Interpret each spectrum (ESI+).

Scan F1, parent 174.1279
strong (>30%): 174.128 [C12H16N+ (precursor)]
medium (5-30%): 88.022 118.066 [C8H8N+ (loss of C4H8)] 132.081 [C9H10N+ (loss of C3H6)] 145.089 [C10H11N+•] 158.095 159.104 [C11H13N+•] 167.055
weak (<5%): 67.070 72.990 115.045 121.088 [C8H11N+•]
Call: [M+H]+ of C12H15N, probably 2,2,4-Trimethyl-1,2-dihydroquinoline, CC1=CC(C)(C)Nc2ccccc21. tR 15.3 min.
Structure candidates for C12H15N [M+H]+, most likely first: 2,2,4-Trimethyl-1,2-dihydroquinoline, CC1=CC(C)(C)Nc2ccccc21 74% | something else 26%

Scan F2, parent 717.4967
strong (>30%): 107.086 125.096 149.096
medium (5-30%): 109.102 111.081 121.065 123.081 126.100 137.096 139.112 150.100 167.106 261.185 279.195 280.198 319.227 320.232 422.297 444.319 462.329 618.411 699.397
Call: Likely formula C38H66O11 ([M+NH4]+, ion C38H70NO11+). The selected precursor is its M+1 isotope peak. tR 11.5 min.

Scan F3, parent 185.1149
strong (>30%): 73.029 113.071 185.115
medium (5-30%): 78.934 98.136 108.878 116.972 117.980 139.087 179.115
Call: By mass alone: 139.087 C7H11N2O+, 113.071 C5H9N2O+. Formula: undetermined. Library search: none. tR 13.9 min.

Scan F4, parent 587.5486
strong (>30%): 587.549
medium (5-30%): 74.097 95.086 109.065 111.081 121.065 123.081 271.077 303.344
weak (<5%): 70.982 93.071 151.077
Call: By mass alone: 123.081 C8H11O+, 121.065 C8H9O+, 111.081 C7H11O+, 109.065 C7H9O+, 95.086 C7H11+, 74.097 C4H12N+. Formula: undetermined. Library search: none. tR 11.7 min.

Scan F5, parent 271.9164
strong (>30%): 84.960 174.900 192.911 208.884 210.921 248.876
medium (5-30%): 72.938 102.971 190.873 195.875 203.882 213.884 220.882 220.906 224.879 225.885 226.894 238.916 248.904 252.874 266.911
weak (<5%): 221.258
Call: Reads as inorganic or metal-containing ion. tR 14.0 min.

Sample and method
Mass spectrometer: Q Exactive HF
Preparation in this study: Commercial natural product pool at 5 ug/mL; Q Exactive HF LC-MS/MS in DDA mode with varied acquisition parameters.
This injection: material: commercial natural products pool; dose: 5 ug/mL; method: DDA, Top 10
Study: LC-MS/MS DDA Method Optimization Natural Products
